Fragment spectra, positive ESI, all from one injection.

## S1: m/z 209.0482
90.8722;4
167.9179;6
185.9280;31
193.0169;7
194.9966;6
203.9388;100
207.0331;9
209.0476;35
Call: Reads as inorganic or metal-containing ion. Retention 6.7 min.

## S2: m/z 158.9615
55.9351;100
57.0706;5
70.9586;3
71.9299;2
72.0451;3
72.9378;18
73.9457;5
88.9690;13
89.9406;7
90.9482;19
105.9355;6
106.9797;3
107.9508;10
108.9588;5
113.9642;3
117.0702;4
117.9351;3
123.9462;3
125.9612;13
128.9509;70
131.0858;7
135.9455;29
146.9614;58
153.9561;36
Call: Reads as inorganic or metal-containing ion. Retention 6.7 min.

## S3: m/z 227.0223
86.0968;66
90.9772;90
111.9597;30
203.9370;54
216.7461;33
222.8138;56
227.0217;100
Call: Reads as inorganic or metal-containing ion. Retention 6.8 min.

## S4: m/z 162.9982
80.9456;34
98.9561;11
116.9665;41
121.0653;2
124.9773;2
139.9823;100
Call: Reads as inorganic or metal-containing ion. Retention 6.8 min.

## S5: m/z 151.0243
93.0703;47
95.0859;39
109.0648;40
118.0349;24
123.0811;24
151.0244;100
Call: Best ion formula, uncertain: C4H7O6+. Possibly formed in the source. Some main peaks are unassigned, so the spectrum may be mixed. Retention 6.8 min.

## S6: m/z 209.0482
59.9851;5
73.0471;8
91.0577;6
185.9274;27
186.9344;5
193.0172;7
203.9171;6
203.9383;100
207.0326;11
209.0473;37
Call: Reads as inorganic or metal-containing ion. Retention 6.8 min.

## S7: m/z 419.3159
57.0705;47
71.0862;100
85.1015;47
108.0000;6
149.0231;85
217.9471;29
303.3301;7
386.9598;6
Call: Ranked ion formulas (unconfirmed): C26H43O4+ (72% of fragment height). If right, neutral C26H42O4, [M+H]+. Under C26H43O4+: fragment formulas: 149.0231 C8H5O3+, 85.1015 C6H13+, 71.0862 C5H11+, 57.0705 C4H9+. Retention 6.8 min.

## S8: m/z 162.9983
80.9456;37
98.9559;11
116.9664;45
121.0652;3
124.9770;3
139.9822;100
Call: Reads as inorganic or metal-containing ion. Retention 6.9 min.

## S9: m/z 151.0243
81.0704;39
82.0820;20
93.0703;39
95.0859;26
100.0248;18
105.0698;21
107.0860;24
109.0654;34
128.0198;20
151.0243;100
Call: Best ion formula, uncertain: C4H7O6+. Possibly formed in the source. Some main peaks are unassigned, so the spectrum may be mixed. Retention 6.9 min.

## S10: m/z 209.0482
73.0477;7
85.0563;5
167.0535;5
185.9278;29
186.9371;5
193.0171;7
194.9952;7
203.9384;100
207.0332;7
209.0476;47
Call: Reads as inorganic or metal-containing ion. Retention 6.9 min.

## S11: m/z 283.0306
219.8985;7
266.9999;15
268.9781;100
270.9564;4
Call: Reads as inorganic or metal-containing ion. Retention 6.9 min.

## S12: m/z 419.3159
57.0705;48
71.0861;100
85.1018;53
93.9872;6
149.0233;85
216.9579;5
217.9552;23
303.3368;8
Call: Ranked ion formulas (unconfirmed): C26H43O4+ (73% of fragment height). If right, neutral C26H42O4, [M+H]+. Under C26H43O4+: main product ions: 149.0233 C8H5O3+, 85.1018 C6H13+, 71.0861 C5H11+, 57.0705 C4H9+. Retention 6.9 min.

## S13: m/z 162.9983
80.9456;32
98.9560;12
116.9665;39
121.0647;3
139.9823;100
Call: Reads as inorganic or metal-containing ion. Retention 7.0 min.

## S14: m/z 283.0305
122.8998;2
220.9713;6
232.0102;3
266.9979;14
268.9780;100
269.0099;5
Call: Probably not a sample metabolite as such: iron adduct ion, FeC8H19O5S+. Retention 7.0 min.

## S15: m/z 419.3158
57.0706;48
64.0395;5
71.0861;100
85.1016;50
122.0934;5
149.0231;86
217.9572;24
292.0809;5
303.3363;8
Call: Ranked ion formulas (unconfirmed): C26H43O4+ (70% of fragment height). If right, neutral C26H42O4, [M+H]+. Under C26H43O4+: fragments: 149.0231 C8H5O3+, 85.1016 C6H13+, 71.0861 C5H11+, 57.0706 C4H9+. Retention 7.0 min.

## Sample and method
Source: Scytonema hofmannii PCC 7110
Instrument: Q Exactive HF
Sample metadata: method: C18 reverse phase, positive ESI, Q Exactive HF; material: cell pellet; extract: methanol-water (4:1)
Title: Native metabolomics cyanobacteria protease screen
